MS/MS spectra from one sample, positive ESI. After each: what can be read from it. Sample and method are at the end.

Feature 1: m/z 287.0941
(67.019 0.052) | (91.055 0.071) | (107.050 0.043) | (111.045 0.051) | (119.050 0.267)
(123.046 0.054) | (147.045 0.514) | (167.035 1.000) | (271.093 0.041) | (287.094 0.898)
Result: Best ion formula, uncertain: C16H15O5+. May be an in-source fragment. (p = 0.65). It comes off at 6.1 min.
Peaks: 67.019 C4H3O+ | 91.055 C7H7+ | 107.050 C7H7O+ | 111.045 C6H7O2+ | 119.050 C8H7O+ | 123.046 C7H7O2+ | 147.045 C9H7O2+ | 167.035 C8H7O4+ | 287.094 C16H15O5+ (precursor)

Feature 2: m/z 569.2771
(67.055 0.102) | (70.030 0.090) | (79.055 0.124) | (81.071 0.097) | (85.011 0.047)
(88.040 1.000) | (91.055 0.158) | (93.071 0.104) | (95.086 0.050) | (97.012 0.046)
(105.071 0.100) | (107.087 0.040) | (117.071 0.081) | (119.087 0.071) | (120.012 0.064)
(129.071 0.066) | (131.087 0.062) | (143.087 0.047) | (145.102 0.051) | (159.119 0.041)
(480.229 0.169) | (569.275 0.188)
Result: Ion C28H45N2O6S2+, likely [M+H]+ of C28H44N2O6S2; structure open. (p = 0.78). It comes off at 6.1 min.
Peaks: 67.055 C5H7+ | 70.030 C3H4NO+ | 79.055 C6H7+ | 81.071 C6H9+ | 85.011 C4H5S+ | 88.040 C3H6NO2+ | 91.055 C7H7+ | 93.071 C7H9+ | 95.086 C7H11+ | 105.071 C8H9+ | 107.087 C8H11+ | 117.071 C9H9+ | 119.087 C9H11+ | 120.012 C3H6NO2S+ | 129.071 C10H9+ | 131.087 C10H11+ | 143.087 C11H11+ | 145.102 C11H13+ | 569.275 C28H45N2O6S2+ (precursor)

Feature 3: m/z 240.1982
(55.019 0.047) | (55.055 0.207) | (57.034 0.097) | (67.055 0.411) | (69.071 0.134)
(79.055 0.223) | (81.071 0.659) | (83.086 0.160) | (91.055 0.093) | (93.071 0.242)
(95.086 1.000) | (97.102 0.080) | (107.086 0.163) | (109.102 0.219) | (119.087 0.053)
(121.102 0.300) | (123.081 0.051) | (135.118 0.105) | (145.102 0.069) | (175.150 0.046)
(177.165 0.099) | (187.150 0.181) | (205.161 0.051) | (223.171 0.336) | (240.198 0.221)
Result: Best ion formula, uncertain: C14H26NO2+. This scan alone may not settle the call. (p = 0.53). It comes off at 6.1 min.
Peaks: 55.019 C3H3O+ | 55.055 C4H7+ | 57.034 C3H5O+ | 67.055 C5H7+ | 69.071 C5H9+ | 79.055 C6H7+ | 81.071 C6H9+ | 83.086 C6H11+ | 91.055 C7H7+ | 93.071 C7H9+ | 95.086 C7H11+ | 97.102 C7H13+ | 107.086 C8H11+ | 109.102 C8H13+ | 119.087 C9H11+ | 121.102 C9H13+ | 123.081 C8H11O+ | 135.118 C10H15+ | 145.102 C11H13+ loss of C3H13NO2 | 177.165 C13H21+ loss of CH5NO2 | 187.150 C14H19+ loss of 2 H2O + NH3 | 205.161 C14H21O+ loss of H2O + NH3 | 223.171 C14H23O2+ loss of NH3 | 240.198 C14H26NO2+ (precursor)

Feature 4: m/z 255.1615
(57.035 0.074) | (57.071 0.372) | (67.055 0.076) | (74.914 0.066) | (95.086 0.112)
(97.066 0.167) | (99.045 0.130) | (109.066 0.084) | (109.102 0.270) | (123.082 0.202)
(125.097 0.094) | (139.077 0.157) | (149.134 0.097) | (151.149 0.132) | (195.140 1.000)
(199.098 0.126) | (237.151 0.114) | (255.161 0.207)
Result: Best ion formula, uncertain: C14H23O4+. This scan alone may not settle the call. (p = 0.64). It comes off at 6.1 min.
Peaks: 57.035 C3H5O+ | 57.071 C4H9+ | 67.055 C5H7+ | 95.086 C7H11+ | 97.066 C6H9O+ | 99.045 C5H7O2+ | 109.066 C7H9O+ | 109.102 C8H13+ | 123.082 C8H11O+ | 125.097 C8H13O+ | 139.077 C8H11O2+ | 149.134 C11H17+ | 151.149 C11H19+ | 195.140 C12H19O2+ loss of C2H4O2 | 199.098 C10H15O4+ loss of C4H8 | 237.151 C14H21O3+ loss of H2O | 255.161 C14H23O4+ (precursor)

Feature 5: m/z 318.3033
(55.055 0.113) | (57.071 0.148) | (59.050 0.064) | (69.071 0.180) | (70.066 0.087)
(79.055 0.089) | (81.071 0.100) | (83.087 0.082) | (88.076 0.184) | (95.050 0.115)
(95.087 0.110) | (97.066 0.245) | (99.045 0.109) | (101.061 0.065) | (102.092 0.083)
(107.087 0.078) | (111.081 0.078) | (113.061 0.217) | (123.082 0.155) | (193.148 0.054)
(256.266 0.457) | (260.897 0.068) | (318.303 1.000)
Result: Best ion formula, uncertain: C18H40NO3+. (p = 0.89). It comes off at 6.1 min.
Peaks: 55.055 C4H7+ | 57.071 C4H9+ | 59.050 C3H7O+ | 69.071 C5H9+ | 70.066 C4H8N+ | 79.055 C6H7+ | 81.071 C6H9+ | 83.087 C6H11+ | 88.076 C4H10NO+ | 95.050 C6H7O+ | 95.087 C7H11+ | 97.066 C6H9O+ | 99.045 C5H7O2+ | 101.061 C5H9O2+ | 102.092 C5H12NO+ | 107.087 C8H11+ | 111.081 C7H11O+ | 113.061 C6H9O2+ | 123.082 C8H11O+ | 256.266 C16H34NO+ loss of C2H6O2 | 318.303 C18H40NO3+ (precursor)

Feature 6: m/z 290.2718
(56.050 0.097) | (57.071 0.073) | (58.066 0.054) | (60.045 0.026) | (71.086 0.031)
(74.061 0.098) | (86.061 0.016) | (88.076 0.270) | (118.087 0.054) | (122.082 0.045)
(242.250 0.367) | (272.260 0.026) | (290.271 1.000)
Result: Ion C16H36NO3+, likely [M+H]+ of C16H35NO3; structure open. This scan alone may not settle the call. (p = 0.76). It comes off at 6.1 min.
Candidates for C16H35NO3 [M+H]+, with the chance of each: 0.40 N,N-bis(2-hydroxyethyl)dodecan-1-amine oxide, CCCCCCCCCCCC[N+]([O-])(CCO)CCO | 0.60 not listed
Peaks: 56.050 C3H6N+ | 57.071 C4H9+ | 58.066 C3H8N+ | 60.045 C2H6NO+ | 71.086 C5H11+ | 74.061 C3H8NO+ | 86.061 C4H8NO+ | 88.076 C4H10NO+ | 118.087 C5H12NO2+ | 122.082 C4H12NO3+ | 242.250 C15H32NO+ loss of CH4O2 | 272.260 C16H34NO2+ loss of H2O | 290.271 C16H36NO3+ (precursor)

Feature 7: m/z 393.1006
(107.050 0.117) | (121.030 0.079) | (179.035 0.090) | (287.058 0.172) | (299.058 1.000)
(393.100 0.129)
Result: Ion C22H17O7+, likely [M+H]+ of C22H16O7; structure open. This scan alone may not settle the call. (p = 0.76). It comes off at 6.1 min.
Peaks: 107.050 C7H7O+ | 121.030 C7H5O2+ | 179.035 C9H7O4+ | 287.058 C15H11O6+ | 299.058 C16H11O6+ loss of C6H6O | 393.100 C22H17O7+ (precursor)

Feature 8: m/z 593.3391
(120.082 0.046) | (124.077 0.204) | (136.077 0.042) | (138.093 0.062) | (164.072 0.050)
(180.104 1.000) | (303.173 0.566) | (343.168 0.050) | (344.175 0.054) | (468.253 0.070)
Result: Likely Urobilinogen, CCC1=C(C)C(Cc2[nH]c(Cc3[nH]c(CC4NC(=O)C(C)=C4CC)c(C)c3CCC(=O)O)c(CCC(=O)O)c2C)NC1=O (C33H44N4O6, [M+H]+). Likely class: Tetrapyrroles and derivatives. (p = 0.71). It comes off at 6.1 min.
Candidates for C33H44N4O6 [M+H]+, with the chance of each: 0.71 Urobilinogen, CCC1=C(C)C(Cc2[nH]c(Cc3[nH]c(CC4NC(=O)C(C)=C4CC)c(C)c3CCC(=O)O)c(CCC(=O)O)c2C)NC1=O | 0.06 CCC1=C(C)C(Cc2[nH]c(Cc3[nH]c(CC4NC(=O)C(CC)=C4C)c(C)c3CCC(=O)O)c(CCC(=O)O)c2C)NC1=O | 0.23 not listed
Peaks: 120.082 C8H10N+ | 124.077 C7H10NO+ | 136.077 C8H10NO+ | 138.093 C8H12NO+ | 164.072 C9H10NO2+ | 180.104 C10H14NO2+ | 344.175 C22H22N3O+

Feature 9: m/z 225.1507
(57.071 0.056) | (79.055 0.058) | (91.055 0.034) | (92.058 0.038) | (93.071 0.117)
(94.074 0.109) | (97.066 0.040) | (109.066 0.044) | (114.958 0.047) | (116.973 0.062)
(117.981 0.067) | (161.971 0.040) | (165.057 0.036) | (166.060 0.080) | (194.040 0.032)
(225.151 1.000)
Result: Composition C13H21O3+; not identified further. This scan alone may not settle the call. It comes off at 6.2 min.

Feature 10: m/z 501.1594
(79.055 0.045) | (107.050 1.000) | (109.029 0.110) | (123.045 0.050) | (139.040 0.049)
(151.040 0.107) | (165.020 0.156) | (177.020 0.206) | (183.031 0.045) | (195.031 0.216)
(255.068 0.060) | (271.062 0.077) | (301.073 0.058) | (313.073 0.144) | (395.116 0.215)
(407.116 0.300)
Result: Ion C29H25O8+, likely [M+H]+ of C29H24O8; structure open. This scan alone may not settle the call. (p = 0.82). It comes off at 6.2 min.
Candidates for C29H24O8 [M+H]+, with the chance of each: 0.11 gericudranin D, O=C1c2c(O)c(Cc3ccc(O)cc3)c(O)c(Cc3ccc(O)cc3)c2OC(c2ccc(O)cc2)C1O | 0.89 not listed
Peaks: 79.055 C6H7+ | 107.050 C7H7O+ | 109.029 C6H5O2+ | 123.045 C7H7O2+ | 139.040 C7H7O3+ | 151.040 C8H7O3+ | 165.020 C8H5O4+ | 177.020 C9H5O4+ | 183.031 C8H7O5+ | 195.031 C9H7O5+ | 255.068 C15H11O4+ | 271.062 C15H11O5+ | 301.073 C16H13O6+ | 313.073 C17H13O6+ | 395.116 C22H19O7+ | 407.116 C23H19O7+ loss of C6H6O

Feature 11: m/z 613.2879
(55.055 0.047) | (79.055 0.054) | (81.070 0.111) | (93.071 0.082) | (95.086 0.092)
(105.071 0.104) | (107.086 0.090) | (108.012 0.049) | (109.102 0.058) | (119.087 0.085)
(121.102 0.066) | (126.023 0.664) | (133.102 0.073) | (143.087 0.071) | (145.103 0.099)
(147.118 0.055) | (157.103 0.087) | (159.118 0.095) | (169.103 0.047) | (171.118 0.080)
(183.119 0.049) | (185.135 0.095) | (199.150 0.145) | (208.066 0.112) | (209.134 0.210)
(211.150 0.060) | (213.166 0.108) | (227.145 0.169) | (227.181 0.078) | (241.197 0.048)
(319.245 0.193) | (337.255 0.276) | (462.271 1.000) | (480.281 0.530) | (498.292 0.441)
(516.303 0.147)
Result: [M+NH4]+ of C26H45NO10S2; a weak lead is 3-Sulfocholyltaurine, CC(CCC(=O)NCCS(=O)(=O)O)C1CCC2C3C(O)CC4CC(OS(=O)(=O)O)CCC4(C)C3CC(O)C12C or something close to it. Likely class: Steroids and steroid derivatives. (p = 0.52). It comes off at 6.2 min.
Candidates for C26H45NO10S2 [M+NH4]+, with the chance of each: 0.26 3-Sulfocholyltaurine, CC(CCC(=O)NCCS(=O)(=O)O)C1CCC2C3C(O)CC4CC(OS(=O)(=O)O)CCC4(C)C3CC(O)C12C | 0.16 CC(CCC(=O)NCCS(=O)(=O)O)C1CCC2C3C(OS(=O)(=O)O)CC4CC(O)CCC4(C)C3CC(O)C12C | 0.58 not listed
Peaks: 55.055 C4H7+ | 79.055 C6H7+ | 81.070 C6H9+ | 93.071 C7H9+ | 95.086 C7H11+ | 105.071 C8H9+ | 107.086 C8H11+ | 108.012 C2H6NO2S+ | 109.102 C8H13+ | 119.087 C9H11+ | 121.102 C9H13+ | 126.023 C2H8NO3S+ | 133.102 C10H13+ | 145.103 C11H13+ | 147.118 C11H15+ | 159.118 C12H15+ | 208.066 C7H14NO4S+ | 498.292 C23H48NO6S2+

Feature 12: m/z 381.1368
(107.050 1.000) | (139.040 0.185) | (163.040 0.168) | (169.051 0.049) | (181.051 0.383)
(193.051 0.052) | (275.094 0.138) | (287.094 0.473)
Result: Ion C22H21O6+, likely [M+H]+ of C22H20O6; structure open. This scan alone may not settle the call. (p = 0.82). It comes off at 6.2 min.
Candidates for C22H20O6 [M+H]+, with the chance of each: 0.14 O=C(CCc1ccc(O)cc1)c1c(O)cc(O)c(Cc2ccccc2O)c1O (in silico) | 0.03 CC(=O)c1c(O)c(Cc2ccccc2O)c(O)c(Cc2ccccc2O)c1O | 0.83 not listed
Peaks: 107.050 C7H7O+ | 139.040 C7H7O3+ | 163.040 C9H7O3+ | 169.051 C8H9O4+ | 181.051 C9H9O4+ | 193.051 C10H9O4+ | 275.094 C15H15O5+ | 287.094 C16H15O5+ loss of C6H6O

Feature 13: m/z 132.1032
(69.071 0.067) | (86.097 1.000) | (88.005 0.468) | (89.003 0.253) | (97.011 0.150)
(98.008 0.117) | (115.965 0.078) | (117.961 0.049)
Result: Best ion formula, uncertain: C6H14NO2+. This scan alone may not settle the call. (p = 0.52). It comes off at 6.2 min.
Peaks: 69.071 C5H9+ loss of CH5NO2 | 86.097 C5H12N+ loss of CH2O2

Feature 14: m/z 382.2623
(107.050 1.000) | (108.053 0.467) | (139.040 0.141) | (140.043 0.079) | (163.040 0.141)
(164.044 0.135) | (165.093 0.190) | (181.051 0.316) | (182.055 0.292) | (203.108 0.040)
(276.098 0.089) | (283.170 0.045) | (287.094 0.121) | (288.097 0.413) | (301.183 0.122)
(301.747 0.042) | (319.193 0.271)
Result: Best ion formula, uncertain: C21H36NO5+. This scan alone may not settle the call. (p = 0.83). It comes off at 6.3 min.
Peaks: 107.050 C7H7O+ | 139.040 C7H7O3+ | 163.040 C9H7O3+ | 165.093 C10H13O2+ | 181.051 C9H9O4+ | 203.108 C13H15O2+ | 283.170 C19H23O2+ loss of C2H13NO3 | 301.183 C19H25O3+ loss of C2H11NO2 | 319.193 C19H27O4+ loss of C2H9NO

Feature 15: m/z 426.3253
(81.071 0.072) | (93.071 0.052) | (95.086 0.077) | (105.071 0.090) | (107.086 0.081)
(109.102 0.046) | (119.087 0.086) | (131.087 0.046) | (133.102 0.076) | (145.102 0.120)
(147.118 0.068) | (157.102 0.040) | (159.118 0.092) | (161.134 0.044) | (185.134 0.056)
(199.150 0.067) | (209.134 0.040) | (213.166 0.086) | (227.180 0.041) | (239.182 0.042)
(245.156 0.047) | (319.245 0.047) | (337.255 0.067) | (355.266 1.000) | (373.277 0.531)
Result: [M+NH4]+ of C24H40O5; probably cholic acid, CC(CCC(=O)O)C1CCC2C3C(O)CC4CC(O)CCC4(C)C3CC(O)C12C or a near isomer. Likely class: Steroids and steroid derivatives. This scan alone may not settle the call. (p = 0.85). It comes off at 6.3 min.
Candidates for C24H40O5 [M+NH4]+, with the chance of each: 0.46 cholic acid, CC(CCC(=O)O)C1CCC2C3C(O)CC4CC(O)CCC4(C)C3CC(O)C12C | 0.06 Muricholic acid, CC(CCC(=O)O)C1CCC2C3C(O)C(O)C4CC(O)CCC4(C)C3CCC12C | 0.48 not listed
Peaks: 81.071 C6H9+ | 93.071 C7H9+ | 95.086 C7H11+ | 105.071 C8H9+ | 107.086 C8H11+ | 109.102 C8H13+ | 119.087 C9H11+ | 131.087 C10H11+ | 133.102 C10H13+ | 145.102 C11H13+ | 147.118 C11H15+ | 157.102 C12H13+ | 159.118 C12H15+ | 161.134 C12H17+ | 185.134 C14H17+ | 199.150 C15H19+ | 209.134 C16H17+ | 213.166 C16H21+ | 227.180 C17H23+ | 319.245 C17H35O5+ | 337.255 C24H33O+ loss of H11NO4 | 355.266 C24H35O2+ loss of H9NO3 | 373.277 C24H37O3+ loss of 2 H2O + NH3

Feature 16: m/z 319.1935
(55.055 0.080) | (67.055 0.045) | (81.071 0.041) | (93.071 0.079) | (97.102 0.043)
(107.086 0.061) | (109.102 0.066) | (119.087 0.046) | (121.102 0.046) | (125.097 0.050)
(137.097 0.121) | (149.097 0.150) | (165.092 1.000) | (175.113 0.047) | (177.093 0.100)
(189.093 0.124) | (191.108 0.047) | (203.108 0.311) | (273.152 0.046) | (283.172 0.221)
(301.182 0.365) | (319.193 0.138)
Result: Ion C19H27O4+, likely [M+H]+ of C19H26O4; structure open. This scan alone may not settle the call. (p = 0.72). It comes off at 6.3 min.
Peaks: 55.055 C4H7+ | 67.055 C5H7+ | 81.071 C6H9+ | 93.071 C7H9+ | 97.102 C7H13+ | 107.086 C8H11+ | 109.102 C8H13+ | 119.087 C9H11+ | 121.102 C9H13+ | 125.097 C8H13O+ | 137.097 C9H13O+ | 149.097 C10H13O+ | 165.092 C10H13O2+ | 175.113 C12H15O+ | 177.093 C11H13O2+ | 189.093 C12H13O2+ | 191.108 C12H15O2+ | 203.108 C13H15O2+ | 283.172 C19H23O2+ loss of 2 H2O | 301.182 C19H25O3+ loss of H2O | 319.193 C19H27O4+ (precursor)

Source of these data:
Source: Mus musculus
MS platform: Q Exactive
Study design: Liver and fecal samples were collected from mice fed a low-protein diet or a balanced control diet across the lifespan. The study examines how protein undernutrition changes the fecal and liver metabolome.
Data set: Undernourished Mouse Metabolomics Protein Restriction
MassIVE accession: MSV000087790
